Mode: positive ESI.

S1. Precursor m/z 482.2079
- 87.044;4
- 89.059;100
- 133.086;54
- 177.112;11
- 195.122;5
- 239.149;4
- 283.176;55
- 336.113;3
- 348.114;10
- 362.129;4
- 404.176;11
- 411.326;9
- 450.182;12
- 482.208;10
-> Neutral losses: CH4O to 450.182. Small ions: 89.059 C4H9O2+. Commonly read as 89.059 (polyethylene glycol unit), though other structures fit. Formula candidates: C16H36NO15+, score 0.45. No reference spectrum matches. Elutes at 606 s.

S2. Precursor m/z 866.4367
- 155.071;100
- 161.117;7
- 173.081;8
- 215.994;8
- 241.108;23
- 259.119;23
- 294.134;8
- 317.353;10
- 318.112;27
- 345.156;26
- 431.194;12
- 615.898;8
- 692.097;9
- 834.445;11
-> Small ions: 161.117 C8H17O3+, 155.071 C8H11O3+. No formula scored well. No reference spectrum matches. Elutes at 611 s.

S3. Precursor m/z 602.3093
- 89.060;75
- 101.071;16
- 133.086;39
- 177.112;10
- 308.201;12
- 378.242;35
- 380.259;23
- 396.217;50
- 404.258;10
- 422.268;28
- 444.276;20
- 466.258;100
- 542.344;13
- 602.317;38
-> Small ions: 133.086 C6H13O3+, 101.071 C4H9N2O+, 89.060 C4H9O2+. Commonly read as 133.086 (polyethylene glycol unit), 89.060 (polyethylene glycol unit), though other structures fit. No formula scored well. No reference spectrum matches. Elutes at 601 s.

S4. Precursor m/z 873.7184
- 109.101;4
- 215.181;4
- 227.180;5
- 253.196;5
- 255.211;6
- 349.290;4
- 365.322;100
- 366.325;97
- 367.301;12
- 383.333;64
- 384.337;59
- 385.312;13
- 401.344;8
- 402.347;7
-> Composition C54H97O8+; not identified further. Elutes at 586 s.

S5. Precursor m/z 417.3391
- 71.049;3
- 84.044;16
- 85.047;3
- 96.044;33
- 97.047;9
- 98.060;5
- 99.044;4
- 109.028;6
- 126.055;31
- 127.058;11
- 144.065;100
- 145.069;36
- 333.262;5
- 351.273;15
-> Small ions: 144.065 C6H10NO3+, 84.044 C4H6NO+. Commonly read as 84.044 (glutamate or glutamine fragment), though other structures fit. No formula scored well. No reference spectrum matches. Elutes at 579 s.

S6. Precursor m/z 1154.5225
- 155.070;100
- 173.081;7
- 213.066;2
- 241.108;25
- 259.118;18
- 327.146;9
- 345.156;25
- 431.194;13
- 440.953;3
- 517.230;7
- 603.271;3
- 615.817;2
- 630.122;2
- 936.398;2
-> Likely formula C52H80O27 ([M+NH4]+, ion C52H84NO27+). (p = 0.87). Elutes at 585 s.
Chance of each structure for C52H80O27 [M+NH4]+: 19% CC(O)CC(=O)OC(C)CC(=O)OC(C)CC(=O)OC(C)CC(=O)OC(C)CC(=O)OC(C)CC(=O)OC(C)CC(=O)OC(C)CC(=O)OC(C)CC(=O)OC(C)CC(=O)OC(C)CC(=O)OC(C)CC(=O)OC(C)CC(=O)O (in silico); 81% something else
Peak assignments: 517.230 C24H37O12+; 431.194 C23H29NO7+•; 345.156 C16H25O8+; 259.118 C12H19O6+; 241.108 C12H17O5+; 173.081 C8H13O4+; 155.070 C8H11O3+

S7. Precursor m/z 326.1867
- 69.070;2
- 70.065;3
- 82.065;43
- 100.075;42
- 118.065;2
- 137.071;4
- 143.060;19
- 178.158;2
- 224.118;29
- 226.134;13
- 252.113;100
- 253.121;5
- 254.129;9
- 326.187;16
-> Likely formula C19H23N3O2 ([M+H]+, ion C19H24N3O2+). (p = 0.74). Elutes at 589 s.
Peak assignments: 326.187 precursor; 254.129 C15H16N3O+ loss of C4H8O; 252.113 C15H14N3O+ loss of C4H10O; 226.134 C14H16N3+; 224.118 C14H14N3+; 143.060 C9H7N2+; 137.071 C7H9N2O+; 100.075 C5H10NO+; 82.065 C5H8N+

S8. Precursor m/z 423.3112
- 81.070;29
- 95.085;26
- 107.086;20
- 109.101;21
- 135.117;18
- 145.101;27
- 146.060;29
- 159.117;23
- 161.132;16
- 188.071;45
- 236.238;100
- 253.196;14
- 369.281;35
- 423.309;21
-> Likely formula C25H42O5 ([M+H]+, ion C25H43O5+). (p = 0.97). Elutes at 589 s.
Peak assignments: 423.309 precursor; 161.132 C12H17+; 159.117 C12H15+; 145.101 C11H13+; 135.117 C10H15+; 109.101 C8H13+; 107.086 C8H11+; 95.085 C7H11+; 81.070 C6H9+

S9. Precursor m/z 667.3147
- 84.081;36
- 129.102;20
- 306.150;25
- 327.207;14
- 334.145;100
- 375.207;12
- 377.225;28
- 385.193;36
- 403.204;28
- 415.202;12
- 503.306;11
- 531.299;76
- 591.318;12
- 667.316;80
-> Small ions: 129.102 C6H13N2O+, 84.081 C5H10N+. Commonly read as 84.081 (lysine or pipecolate immonium), though other structures fit. Formula candidates: C41H44N2NaO5+, score 0.44. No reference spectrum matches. Elutes at 584 s.

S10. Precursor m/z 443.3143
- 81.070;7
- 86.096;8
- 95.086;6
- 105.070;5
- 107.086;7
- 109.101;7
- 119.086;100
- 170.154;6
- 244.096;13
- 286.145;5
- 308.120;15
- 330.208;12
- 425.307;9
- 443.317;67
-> Small ions: 170.154 C10H20NO+, 119.086 C9H11+, 109.101 C8H13+, 107.086 C8H11+, 105.070 C8H9+, 95.086 C7H11+, 86.096 C5H12N+, 81.070 C6H9+. No formula scored well. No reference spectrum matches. Elutes at 580 s.

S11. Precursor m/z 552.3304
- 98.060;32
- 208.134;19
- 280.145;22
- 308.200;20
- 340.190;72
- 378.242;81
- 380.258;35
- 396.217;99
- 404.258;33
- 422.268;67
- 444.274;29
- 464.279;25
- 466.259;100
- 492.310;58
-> Composition C31H47NNaO6+; not identified further. This ion alone may not settle the call. (p = 0.98). Elutes at 588 s.
Peak assignments: 492.310 C29H43NNaO4+ loss of C2H4O2; 464.279 C29H38NO4+ loss of C2H9NaO2; 396.217 C24H30NO4+; 380.258 C25H34NO2+; 308.200 C19H27NNaO+; 280.145 C19H20O2+•; 208.134 C12H18NO2+; 98.060 C5H8NO+

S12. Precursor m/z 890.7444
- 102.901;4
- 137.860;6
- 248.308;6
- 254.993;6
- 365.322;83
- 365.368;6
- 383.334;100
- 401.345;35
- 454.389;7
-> Composition C54H100NO8+; not identified further. This ion alone may not settle the call. Elutes at 587 s.

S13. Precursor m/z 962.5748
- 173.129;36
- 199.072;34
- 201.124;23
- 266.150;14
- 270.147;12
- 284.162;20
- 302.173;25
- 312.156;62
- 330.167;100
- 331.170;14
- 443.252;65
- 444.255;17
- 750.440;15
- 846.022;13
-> Small ions: 173.129 C8H17N2O2+. No formula scored well. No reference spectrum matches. Elutes at 613 s.

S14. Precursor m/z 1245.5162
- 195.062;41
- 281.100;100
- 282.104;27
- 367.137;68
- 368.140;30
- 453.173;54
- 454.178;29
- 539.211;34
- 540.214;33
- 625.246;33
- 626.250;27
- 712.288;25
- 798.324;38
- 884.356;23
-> Likely formula C56H86O29 ([M+Na]+, ion C56H86NaO29+). (p = 0.87). Elutes at 592 s.
Chance of each structure for C56H86O29 [M+Na]+: 22% CC(O)CC(=O)OC(C)CC(=O)OC(C)CC(=O)OC(C)CC(=O)OC(C)CC(=O)OC(C)CC(=O)OC(C)CC(=O)OC(C)CC(=O)OC(C)CC(=O)OC(C)CC(=O)OC(C)CC(=O)OC(C)CC(=O)OC(C)CC(=O)OC(C)CC(=O)O (in silico); 78% something else
Peak assignments: 454.178 C29H26O5+•; 453.173 C20H30NaO10+; 367.137 C16H24NaO8+; 281.100 C12H18NaO6+; 195.062 C8H12NaO4+

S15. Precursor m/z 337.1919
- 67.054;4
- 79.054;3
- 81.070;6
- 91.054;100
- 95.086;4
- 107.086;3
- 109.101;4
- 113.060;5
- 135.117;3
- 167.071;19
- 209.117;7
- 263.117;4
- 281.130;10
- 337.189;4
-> Ion formula probably C21H25N2O2+. (p = 0.60). Elutes at 610 s.
Peak assignments: 337.189 precursor; 263.117 C17H15N2O+ loss of C4H10O; 113.060 C6H9O2+; 109.101 C8H13+; 95.086 C7H11+; 91.054 C7H7+; 81.070 C6H9+

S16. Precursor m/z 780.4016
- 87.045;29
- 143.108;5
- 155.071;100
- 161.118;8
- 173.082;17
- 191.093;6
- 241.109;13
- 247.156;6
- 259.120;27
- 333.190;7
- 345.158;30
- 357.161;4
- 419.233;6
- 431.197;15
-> Small ions: 173.082 C9H9N4+, 87.045 C4H7O2+. No formula scored well. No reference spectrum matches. Elutes at 603 s.

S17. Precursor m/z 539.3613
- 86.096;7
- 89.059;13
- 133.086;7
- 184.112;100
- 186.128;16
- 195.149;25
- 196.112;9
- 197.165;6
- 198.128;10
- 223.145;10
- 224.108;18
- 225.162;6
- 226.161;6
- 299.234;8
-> Small ions: 89.059 C4H9O2+, 86.096 C5H12N+. No formula scored well. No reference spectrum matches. Elutes at 616 s.

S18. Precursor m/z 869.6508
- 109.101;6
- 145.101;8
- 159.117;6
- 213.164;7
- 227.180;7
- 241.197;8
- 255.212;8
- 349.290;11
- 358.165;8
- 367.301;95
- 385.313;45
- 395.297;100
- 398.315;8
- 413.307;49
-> Ion formula probably C52H87N2O8+. The selected precursor is its M+2 isotope peak. Elutes at 580 s.

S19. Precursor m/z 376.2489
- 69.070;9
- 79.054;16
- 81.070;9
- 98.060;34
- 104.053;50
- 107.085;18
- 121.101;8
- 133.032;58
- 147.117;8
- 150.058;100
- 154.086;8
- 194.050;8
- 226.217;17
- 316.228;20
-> Composition C22H34NO4+; not identified further. This scan alone may not settle the call. Some main peaks are unassigned, so the spectrum may be mixed. Elutes at 605 s.

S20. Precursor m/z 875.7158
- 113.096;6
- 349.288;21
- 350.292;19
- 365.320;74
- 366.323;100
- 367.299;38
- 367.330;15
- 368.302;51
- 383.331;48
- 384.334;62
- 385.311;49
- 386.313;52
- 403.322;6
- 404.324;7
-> Ion formula probably C54H97O8+. The selected precursor is its M+2 isotope peak. Elutes at 585 s.

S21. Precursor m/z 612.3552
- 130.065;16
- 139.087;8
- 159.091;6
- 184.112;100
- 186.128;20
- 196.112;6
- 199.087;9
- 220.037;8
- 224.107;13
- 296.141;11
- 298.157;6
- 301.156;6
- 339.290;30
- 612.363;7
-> Small ions: 159.091 C10H11N2+, 139.087 C7H11N2O+, 130.065 C9H8N+. Commonly read as 130.065 (indole methylene), though other structures fit. No formula scored well. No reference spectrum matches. Elutes at 608 s.

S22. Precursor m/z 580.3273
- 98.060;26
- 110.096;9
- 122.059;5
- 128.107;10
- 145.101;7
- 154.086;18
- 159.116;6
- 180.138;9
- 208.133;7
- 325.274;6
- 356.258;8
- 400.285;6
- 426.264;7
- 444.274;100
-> Formula candidates: C34H46NO7+, score 0.78. Assuming C34H46NO7+: main product ions: 444.274 C26H38NO5+, 426.264 C26H36NO4+, 400.285 C25H38NO3+, 356.258 C23H34NO2+, 325.274 C20H37O3+, 208.133 C12H18NO2+, 180.138 C11H18NO+, 159.116 C12H15+, 154.086 C8H12NO2+, 145.101 C11H13+, 128.107 C7H14NO+, 122.059 C7H8NO+, 110.096 C7H12N+, 98.060 C5H8NO+. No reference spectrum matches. Elutes at 601 s.

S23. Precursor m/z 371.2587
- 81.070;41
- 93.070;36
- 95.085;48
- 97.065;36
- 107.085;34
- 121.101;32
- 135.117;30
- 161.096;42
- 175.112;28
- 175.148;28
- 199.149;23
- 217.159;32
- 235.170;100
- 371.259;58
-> [M+H]+ of C24H34O3, probably 3-oxochola-4,6-dien-24-oate, CC(CCC(=O)O)C1CCC2C3C=CC4=CC(=O)CCC4(C)C3CCC12C. (p = 0.86). Elutes at 590 s.
Chance of each structure for C24H34O3 [M+H]+: 86% 3-oxochola-4,6-dien-24-oate, CC(CCC(=O)O)C1CCC2C3C=CC4=CC(=O)CCC4(C)C3CCC12C; 14% something else
Peak assignments: 371.259 precursor; 235.170 C15H23O2+; 217.159 C15H21O+; 199.149 C15H19+; 175.148 C13H19+; 175.112 C12H15O+; 161.096 C11H13O+; 135.117 C10H15+; 121.101 C9H13+; 107.085 C8H11+; 97.065 C6H9O+; 95.085 C7H11+; 93.070 C7H9+; 81.070 C6H9+

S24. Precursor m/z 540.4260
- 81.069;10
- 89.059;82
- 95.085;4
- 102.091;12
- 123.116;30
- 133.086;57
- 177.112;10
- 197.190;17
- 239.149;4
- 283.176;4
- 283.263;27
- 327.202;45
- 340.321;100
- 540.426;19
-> Ion formula probably C31H58NO6+. (p = 0.86). Elutes at 601 s.
Peak assignments: 540.426 precursor; 340.321 C21H42NO2+; 283.263 C18H35O2+; 197.190 C13H25O+; 123.116 C9H15+; 102.091 C5H12NO+; 95.085 C7H11+; 81.069 C6H9+

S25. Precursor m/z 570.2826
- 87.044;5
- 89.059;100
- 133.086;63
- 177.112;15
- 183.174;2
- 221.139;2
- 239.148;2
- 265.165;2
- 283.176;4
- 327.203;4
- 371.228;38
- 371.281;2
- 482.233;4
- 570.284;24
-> Ion formula probably C30H45KNO7+. This ion alone may not settle the call. (p = 0.88). Elutes at 595 s.
Peak assignments: 570.284 precursor; 87.044 C4H7O2+

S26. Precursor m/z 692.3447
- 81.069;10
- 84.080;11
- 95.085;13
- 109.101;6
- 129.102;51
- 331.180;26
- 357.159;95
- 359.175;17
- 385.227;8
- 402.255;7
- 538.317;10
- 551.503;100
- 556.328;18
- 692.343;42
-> Small ions: 109.101 C8H13+, 95.085 C7H11+, 84.080 C5H10N+, 81.069 C6H9+. No formula scored well. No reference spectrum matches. Elutes at 609 s.

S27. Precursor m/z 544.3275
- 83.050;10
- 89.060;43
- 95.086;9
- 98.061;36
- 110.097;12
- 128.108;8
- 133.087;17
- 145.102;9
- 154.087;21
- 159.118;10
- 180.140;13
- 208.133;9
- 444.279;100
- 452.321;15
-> Small ions: 145.102 C11H13+, 98.061 C5H8NO+, 95.086 C7H11+, 89.060 C4H9O2+, 83.050 C5H7O+. Commonly read as 89.060 (polyethylene glycol unit), though other structures fit. No formula scored well. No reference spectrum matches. Elutes at 603 s.

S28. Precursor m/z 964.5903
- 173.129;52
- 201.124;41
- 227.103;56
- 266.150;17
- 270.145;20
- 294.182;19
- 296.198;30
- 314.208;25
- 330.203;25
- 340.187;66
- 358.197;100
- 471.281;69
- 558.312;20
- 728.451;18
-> Small ions: 173.129 C8H17N2O2+. No formula scored well. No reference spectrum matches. Elutes at 621 s.

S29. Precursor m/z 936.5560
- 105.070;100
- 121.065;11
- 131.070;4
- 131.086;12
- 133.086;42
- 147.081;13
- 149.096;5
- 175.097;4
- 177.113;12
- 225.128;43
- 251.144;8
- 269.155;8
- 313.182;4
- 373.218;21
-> Small ions: 149.096 C10H13O+, 133.086 C6H13O3+, 131.086 C10H11+, 121.065 C8H9O+, 105.070 C8H9+. Commonly read as 133.086 (polyethylene glycol unit), though other structures fit. No formula scored well. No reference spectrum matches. Elutes at 610 s.

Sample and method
Species: Burkholderia
Mass spectrometer: Orbitrap ID-X
Study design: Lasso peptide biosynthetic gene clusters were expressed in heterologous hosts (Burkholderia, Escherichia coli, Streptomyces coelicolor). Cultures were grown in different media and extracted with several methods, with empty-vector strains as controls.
Sample metadata: method: Orbitrap ID-X LC-MS/MS; medium: 2S4G; extract: butanol
Dataset: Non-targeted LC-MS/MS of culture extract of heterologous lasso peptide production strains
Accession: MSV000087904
